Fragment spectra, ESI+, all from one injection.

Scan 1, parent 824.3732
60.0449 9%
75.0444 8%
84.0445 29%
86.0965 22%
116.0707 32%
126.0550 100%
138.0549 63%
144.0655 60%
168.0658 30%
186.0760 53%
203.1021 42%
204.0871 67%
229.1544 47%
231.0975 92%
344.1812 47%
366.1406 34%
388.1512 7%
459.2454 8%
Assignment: Small ions: 168.0658 C8H10NO3+, 144.0655 C6H10NO3+, 138.0549 C7H8NO2+, 126.0550 C6H8NO2+, 116.0707 C5H10NO2+, 86.0965 C5H12N+, 84.0445 C4H6NO+, 75.0444 C3H7O2+, 60.0449 C2H6NO+. Often a marker: 86.0965 (leucine or isoleucine immonium), 84.0445 (glutamate or glutamine fragment); isomers are possible. Elutes at 1.7 min.

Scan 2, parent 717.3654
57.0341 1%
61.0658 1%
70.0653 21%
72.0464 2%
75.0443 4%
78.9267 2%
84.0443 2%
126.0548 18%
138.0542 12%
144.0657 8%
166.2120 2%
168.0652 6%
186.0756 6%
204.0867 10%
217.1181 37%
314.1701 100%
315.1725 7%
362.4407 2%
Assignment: Small ions: 144.0657 C6H10NO3+, 126.0548 C6H8NO2+, 70.0653 C4H8N+. Often a marker: 70.0653 (proline immonium); isomers are possible. Elutes at 1.9 min.

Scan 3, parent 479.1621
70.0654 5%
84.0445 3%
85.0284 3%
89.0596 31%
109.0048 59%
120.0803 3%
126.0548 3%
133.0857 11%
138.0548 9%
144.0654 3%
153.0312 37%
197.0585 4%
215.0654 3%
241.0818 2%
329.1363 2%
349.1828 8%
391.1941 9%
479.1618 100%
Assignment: Small ions: 138.0548 C7H8NO2+, 126.0548 C6H8NO2+, 120.0803 C8H10N+, 89.0596 C4H9O2+, 85.0284 C4H5O2+, 70.0654 C4H8N+. Often a marker: 89.0596 (polyethylene glycol unit); isomers are possible. Elutes at 1.9 min.

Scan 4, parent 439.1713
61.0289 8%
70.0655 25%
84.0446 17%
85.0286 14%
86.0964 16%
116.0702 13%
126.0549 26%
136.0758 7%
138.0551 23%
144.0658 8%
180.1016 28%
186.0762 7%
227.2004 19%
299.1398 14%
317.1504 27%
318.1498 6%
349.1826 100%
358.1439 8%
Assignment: Small ions: 144.0658 C6H10NO3+, 138.0551 C7H8NO2+, 136.0758 C8H10NO+, 126.0549 C6H8NO2+, 116.0702 C5H10NO2+, 86.0964 C5H12N+, 85.0286 C4H5O2+, 84.0446 C4H6NO+, 70.0655 C4H8N+, 61.0289 C2H5O2+. Often a marker: 86.0964 (leucine or isoleucine immonium), 84.0446 (glutamate or glutamine fragment), 70.0655 (proline immonium); isomers are possible. Ranked ion formulas (unconfirmed): C21H31N2O4S2+ (91% of fragment height). Elutes at 2.0 min.

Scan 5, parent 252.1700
56.9652 9%
59.0496 13% <C3H7O+>
86.0965 18% <C5H12N+>
89.0597 15%
103.0753 14% <C5H11O2+>
134.0962 27% <C9H12N+>
151.1228 16% <C9H15N2+>
168.1494 9% <C9H18N3+ loss of C4H4O2>
188.0592 11%
192.1494 35% <C11H18N3+ loss of C2H4O2>
193.1337 11% <C11H17N2O+ loss of C2H5NO>
204.0906 11%
206.0698 22%
210.1600 100% <C11H20N3O+ loss of C2H2O>
224.0804 17%
230.0699 22%
248.0802 27%
252.1708 23% <C13H22N3O2+ (precursor)>
Assignment: Tentative composition C13H22N3O2+. (p = 0.53). Elutes at 2.0 min.

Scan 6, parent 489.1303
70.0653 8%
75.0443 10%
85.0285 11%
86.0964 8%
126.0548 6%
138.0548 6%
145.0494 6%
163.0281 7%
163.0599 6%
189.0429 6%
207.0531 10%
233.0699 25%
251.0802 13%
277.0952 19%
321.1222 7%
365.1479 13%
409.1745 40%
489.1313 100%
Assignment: Mass differences fit SO3 to 409.1745. Small ions: 138.0548 C7H8NO2+, 126.0548 C6H8NO2+, 86.0964 C5H12N+, 85.0285 C4H5O2+, 75.0443 C3H7O2+, 70.0653 C4H8N+. Often a marker: 86.0964 (leucine or isoleucine immonium), 70.0653 (proline immonium); isomers are possible. Elutes at 2.1 min.

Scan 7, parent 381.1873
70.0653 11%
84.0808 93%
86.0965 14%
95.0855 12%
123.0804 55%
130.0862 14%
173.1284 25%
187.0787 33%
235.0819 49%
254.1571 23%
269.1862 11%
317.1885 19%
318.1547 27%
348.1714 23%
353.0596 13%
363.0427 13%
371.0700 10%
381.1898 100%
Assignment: Small ions: 173.1284 C8H17N2O2+, 130.0862 C6H12NO2+, 123.0804 C8H11O+, 95.0855 C7H11+, 86.0965 C5H12N+, 84.0808 C5H10N+, 70.0653 C4H8N+. Often a marker: 86.0965 (leucine or isoleucine immonium), 84.0808 (lysine or pipecolate immonium); isomers are possible. Ranked ion formulas (unconfirmed): C16H33N2O4S2+ (83% of fragment height). Elutes at 2.2 min.

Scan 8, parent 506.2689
60.0449 10% <C2H6NO+>
70.0654 13% <C4H8N+>
75.0443 11% <C3H7O2+>
84.0445 17% <C4H6NO+>
84.0809 12% <C5H10N+>
85.0285 11% <C4H5O2+>
98.0599 11% <C5H8NO+>
126.0549 50% <C6H8NO2+>
126.0912 49% <C7H12NO+>
138.0549 37% <C7H8NO2+>
144.0655 33% <C6H10NO3+>
144.1018 94% <C7H14NO2+>
168.0653 9% <C8H10NO3+>
186.0760 22% <C8H12NO4+>
204.0864 18% <C8H14NO5+>
239.1753 12% <C13H23N2O2+>
285.1804 84% <C14H25N2O4+>
303.1906 100% <C14H27N2O5+>
Assignment: Tentative composition C22H40N3O10+. (p = 0.63). Elutes at 2.3 min.

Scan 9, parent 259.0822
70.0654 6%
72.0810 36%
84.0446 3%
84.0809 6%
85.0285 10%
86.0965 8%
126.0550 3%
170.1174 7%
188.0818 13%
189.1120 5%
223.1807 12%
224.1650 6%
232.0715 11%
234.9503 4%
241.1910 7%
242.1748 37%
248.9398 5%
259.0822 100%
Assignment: Tentative composition C12H11N4O3+. This scan alone may not settle the call. Elutes at 2.4 min.

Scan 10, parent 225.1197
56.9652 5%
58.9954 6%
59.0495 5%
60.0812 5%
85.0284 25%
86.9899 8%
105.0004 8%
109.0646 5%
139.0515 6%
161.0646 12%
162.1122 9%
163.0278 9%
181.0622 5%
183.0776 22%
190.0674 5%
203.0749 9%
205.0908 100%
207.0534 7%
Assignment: Small ions: 162.1122 C7H16NO3+, 85.0284 C4H5O2+, 60.0812 C3H10N+, 59.0495 C3H7O+. Often a marker: 85.0284 (the acylcarnitine marker); isomers are possible. Elutes at 2.4 min.

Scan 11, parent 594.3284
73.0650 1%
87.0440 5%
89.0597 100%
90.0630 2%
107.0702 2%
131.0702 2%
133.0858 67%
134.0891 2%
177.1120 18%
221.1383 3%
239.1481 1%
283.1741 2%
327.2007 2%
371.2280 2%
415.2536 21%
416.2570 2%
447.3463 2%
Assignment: Small ions: 89.0597 C4H9O2+, 87.0440 C4H7O2+. Often a marker: 89.0597 (polyethylene glycol unit); isomers are possible. Ranked ion formulas (unconfirmed): C31H48NO10+ (94% of fragment height). Elutes at 2.4 min.

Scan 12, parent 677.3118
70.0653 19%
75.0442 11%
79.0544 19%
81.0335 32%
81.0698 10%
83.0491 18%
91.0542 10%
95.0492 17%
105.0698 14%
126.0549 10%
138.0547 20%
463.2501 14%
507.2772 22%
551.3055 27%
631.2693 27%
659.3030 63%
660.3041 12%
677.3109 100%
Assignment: Mass differences fit H2O to 659.3030, C2H6O to 631.2693. Small ions: 138.0547 C7H8NO2+, 126.0549 C6H8NO2+, 105.0698 C8H9+, 95.0492 C6H7O+, 91.0542 C7H7+, 83.0491 C5H7O+, 81.0698 C6H9+, 81.0335 C5H5O+, 79.0544 C6H7+, 75.0442 C3H7O2+, 70.0653 C4H8N+. Often a marker: 91.0542 (benzyl or tropylium), 70.0653 (proline immonium); isomers are possible. Ranked ion formulas (unconfirmed): C30H49N2O15+ (96% of fragment height). Elutes at 2.8 min.

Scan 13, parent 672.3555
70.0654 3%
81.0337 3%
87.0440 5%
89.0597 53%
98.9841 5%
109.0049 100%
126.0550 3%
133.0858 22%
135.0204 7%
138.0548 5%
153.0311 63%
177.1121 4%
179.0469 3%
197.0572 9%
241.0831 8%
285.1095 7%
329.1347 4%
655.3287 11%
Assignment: Mass differences fit NH3 to 655.3287. Small ions: 138.0548 C7H8NO2+, 89.0597 C4H9O2+. Often a marker: 89.0597 (polyethylene glycol unit); isomers are possible. Ranked ion formulas (unconfirmed): C31H55NNaO13+ (100% of fragment height). Elutes at 2.8 min.

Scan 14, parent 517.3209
59.0496 74% <C3H7O+>
70.0654 4%
73.0651 4%
84.0447 2%
86.0965 4%
87.0441 42% <C4H7O2+>
89.0597 100% <C4H9O2+>
90.0628 3%
103.0753 74% <C5H11O2+>
117.0911 3%
131.0703 4% <C6H11O3+>
133.0859 46%
147.1015 17% <C7H15O3+>
162.1124 9%
177.1122 8% <C8H17O4+>
323.0996 7%
355.1268 9%
447.3473 3%
Assignment: Tentatively COCCOCCOCCOCCOCCOCCOCCOCCOCCOCCOCCO (C23H48O12, [M+H]+). Class: Organooxygen compounds. (p = 0.64). Elutes at 3.1 min.
Possible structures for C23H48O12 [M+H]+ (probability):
  COCCOCCOCCOCCOCCOCCOCCOCCOCCOCCOCCO 64%
  none of these 36%

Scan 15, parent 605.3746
59.0496 79% <C3H7O+>
70.0653 3%
73.0650 5% <C4H9O+>
85.0285 8% <C4H5O2+>
86.0964 4%
87.0441 19% <C4H7O2+>
89.0597 100% <C4H9O2+>
103.0754 84% <C5H11O2+>
104.0788 3%
117.0910 5% <C6H13O2+>
126.0221 2%
131.0704 5% <C6H11O3+>
133.0859 49%
144.1018 6%
147.1016 24% <C7H15O3+>
177.1122 9% <C8H17O4+>
403.2098 3%
447.3480 5%
Assignment: Tentatively COCCOCCOCCOCCOCCOCCOCCOCCOCCOCCOCCOCCOCCO (C27H56O14, [M+H]+). Class: Organooxygen compounds. (p = 0.58). Elutes at 3.3 min.
Possible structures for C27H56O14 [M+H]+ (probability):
  COCCOCCOCCOCCOCCOCCOCCOCCOCCOCCOCCOCCOCCO 58%
  none of these 42%

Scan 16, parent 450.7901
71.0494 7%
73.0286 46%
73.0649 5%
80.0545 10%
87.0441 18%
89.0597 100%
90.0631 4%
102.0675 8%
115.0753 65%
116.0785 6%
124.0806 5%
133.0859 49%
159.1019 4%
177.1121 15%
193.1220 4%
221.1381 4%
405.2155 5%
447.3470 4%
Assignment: Small ions: 115.0753 C6H11O2+, 89.0597 C4H9O2+, 87.0441 C4H7O2+, 73.0286 C3H5O2+, 71.0494 C4H7O+. Often a marker: 89.0597 (polyethylene glycol unit); isomers are possible. Elutes at 3.8 min.

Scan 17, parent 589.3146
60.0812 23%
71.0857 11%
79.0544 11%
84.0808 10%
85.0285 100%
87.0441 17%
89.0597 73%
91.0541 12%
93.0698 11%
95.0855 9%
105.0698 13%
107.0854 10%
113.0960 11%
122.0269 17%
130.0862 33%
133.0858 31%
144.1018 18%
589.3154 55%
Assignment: Small ions: 144.1018 C7H14NO2+, 130.0862 C6H12NO2+, 113.0960 C7H13O+, 107.0854 C8H11+, 105.0698 C8H9+, 95.0855 C7H11+, 93.0698 C7H9+, 91.0541 C7H7+, 89.0597 C4H9O2+, 87.0441 C4H7O2+, 85.0285 C4H5O2+, 84.0808 C5H10N+, 79.0544 C6H7+, 71.0857 C5H11+, 60.0812 C3H10N+. Often a marker: 89.0597 (polyethylene glycol unit), 85.0285 (the acylcarnitine marker); isomers are possible. Elutes at 3.8 min.

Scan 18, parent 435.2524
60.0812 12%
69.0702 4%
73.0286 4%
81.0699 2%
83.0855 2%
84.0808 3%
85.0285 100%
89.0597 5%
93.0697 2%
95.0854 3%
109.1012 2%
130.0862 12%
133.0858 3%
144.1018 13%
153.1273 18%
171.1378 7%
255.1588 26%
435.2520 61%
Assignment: Small ions: 171.1378 C10H19O2+, 153.1273 C10H17O+, 144.1018 C7H14NO2+, 130.0862 C6H12NO2+, 89.0597 C4H9O2+, 85.0285 C4H5O2+, 60.0812 C3H10N+. Often a marker: 85.0285 (the acylcarnitine marker); isomers are possible. Ranked ion formulas (unconfirmed): C20H39N2O6S+ (100% of fragment height). Elutes at 3.9 min.

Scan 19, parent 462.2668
89.0597 12%
95.0854 12% <C7H11+>
107.0854 14% <C8H11+>
126.0219 100% <C2H8NO3S+>
133.1010 11%
145.1011 13% <C11H13+>
157.1012 12% <C12H13+>
159.1167 20% <C12H15+>
185.1323 13% <C14H17+>
199.1480 23% <C15H19+>
208.0638 27% <C7H14NO4S+>
209.1324 37% <C16H17+>
213.1637 20% <C16H21+>
227.1432 30% <C16H19O+>
227.1786 16% <C17H23+>
319.2415 41% <C24H31+>
337.2521 65% <C24H33O+>
462.2667 53% <C26H40NO4S+ (precursor)>
Assignment: Tentative composition C26H40NO4S+. (p = 0.64). Elutes at 4.0 min.

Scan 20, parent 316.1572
79.0543 36% <C6H7+>
81.0699 17% <C6H9+>
88.0393 20% <C3H6NO2+>
93.0698 45% <C7H9+>
95.0854 13% <C7H11+>
105.0698 20% <C8H9+>
107.0854 100% <C8H11+>
121.1011 78% <C9H13+>
122.0269 36% <C3H8NO2S+>
127.0211 20% <C6H7OS+>
131.0855 13% <C10H11+>
135.1166 22% <C10H15+>
145.0316 18% <C6H9O2S+>
149.0960 75% <C10H13O+>
243.1122 17%
269.1277 21%
297.1225 16%
299.1381 42%
Assignment: Tentative composition C15H26NO4S+. (p = 0.83). Elutes at 4.0 min.

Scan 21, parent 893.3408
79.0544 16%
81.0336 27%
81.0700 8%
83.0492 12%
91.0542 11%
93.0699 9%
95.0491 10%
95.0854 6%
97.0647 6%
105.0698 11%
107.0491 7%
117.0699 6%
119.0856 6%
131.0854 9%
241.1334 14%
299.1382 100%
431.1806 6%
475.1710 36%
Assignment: Small ions: 131.0854 C10H11+, 119.0856 C9H11+, 117.0699 C9H9+, 107.0491 C7H7O+, 105.0698 C8H9+, 97.0647 C6H9O+, 95.0854 C7H11+, 95.0491 C6H7O+, 93.0699 C7H9+, 91.0542 C7H7+, 83.0492 C5H7O+, 81.0700 C6H9+, 81.0336 C5H5O+, 79.0544 C6H7+. Elutes at 4.5 min.

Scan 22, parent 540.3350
73.0286 31% <C3H5O2+>
81.0700 21% <C6H9+>
87.0441 23% <C4H7O2+>
89.0597 100%
95.0853 16% <C7H11+>
107.0853 16% <C8H11+>
109.1011 19% <C8H13+>
126.0219 42% <C2H8NO3S+>
133.0858 48%
145.1011 22% <C11H13+>
159.1166 16% <C12H15+>
165.0911 34% <C10H13O2+>
177.1126 19%
379.3007 20% <C27H39O+>
417.2576 40%
418.2609 57% <C21H40NO5S+>
419.2640 26%
504.3137 45% <C29H46NO4S+ loss of 2 H2O>
Assignment: Tentative composition C29H50NO6S+. Class: Steroids and steroid derivatives. (p = 0.57). Elutes at 4.6 min.

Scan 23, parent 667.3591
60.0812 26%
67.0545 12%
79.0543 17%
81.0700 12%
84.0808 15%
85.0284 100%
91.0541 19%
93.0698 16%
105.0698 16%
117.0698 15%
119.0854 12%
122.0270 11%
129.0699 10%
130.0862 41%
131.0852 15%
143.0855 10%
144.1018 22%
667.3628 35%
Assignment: Small ions: 144.1018 C7H14NO2+, 143.0855 C11H11+, 131.0852 C10H11+, 130.0862 C6H12NO2+, 129.0699 C10H9+, 119.0854 C9H11+, 117.0698 C9H9+, 105.0698 C8H9+, 93.0698 C7H9+, 91.0541 C7H7+, 85.0284 C4H5O2+, 84.0808 C5H10N+, 81.0700 C6H9+, 79.0543 C6H7+, 67.0545 C5H7+, 60.0812 C3H10N+. Often a marker: 91.0541 (benzyl or tropylium), 85.0284 (the acylcarnitine marker); isomers are possible. Ranked ion formulas (unconfirmed): C37H51N2O9+ (96% of fragment height). Elutes at 4.6 min.

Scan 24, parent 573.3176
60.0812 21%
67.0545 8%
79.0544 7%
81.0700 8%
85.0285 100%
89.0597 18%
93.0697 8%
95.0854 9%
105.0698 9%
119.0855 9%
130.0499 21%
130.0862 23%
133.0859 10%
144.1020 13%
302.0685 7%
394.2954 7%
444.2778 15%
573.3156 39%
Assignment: Small ions: 144.1020 C7H14NO2+, 130.0862 C6H12NO2+, 130.0499 C5H8NO3+, 119.0855 C9H11+, 105.0698 C8H9+, 95.0854 C7H11+, 93.0697 C7H9+, 89.0597 C4H9O2+, 85.0285 C4H5O2+, 81.0700 C6H9+, 79.0544 C6H7+, 67.0545 C5H7+, 60.0812 C3H10N+. Often a marker: 89.0597 (polyethylene glycol unit), 85.0285 (the acylcarnitine marker); isomers are possible. Ranked ion formulas (unconfirmed): C31H45N2O8+ (100% of fragment height). Elutes at 4.6 min.

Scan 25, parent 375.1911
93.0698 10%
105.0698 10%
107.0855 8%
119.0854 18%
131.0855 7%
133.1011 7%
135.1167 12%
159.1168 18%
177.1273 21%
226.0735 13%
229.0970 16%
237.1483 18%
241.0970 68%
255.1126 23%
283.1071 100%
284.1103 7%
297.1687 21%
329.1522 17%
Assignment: Small ions: 159.1168 C12H15+, 135.1167 C10H15+, 131.0855 C10H11+, 119.0854 C9H11+, 107.0855 C8H11+, 105.0698 C8H9+, 93.0698 C7H9+. Ranked ion formulas (unconfirmed): C20H27N2O5+ (77% of fragment height). Elutes at 4.7 min.

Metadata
Sample origin: Homo sapiens
MS platform: Q Exactive
Study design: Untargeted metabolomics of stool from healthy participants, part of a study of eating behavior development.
Method: C18 RP-UHPLC, Q Exactive, positive mode
Clinical group: healthy
Material: stool
Extract: ethanol-water (9:1)
Study: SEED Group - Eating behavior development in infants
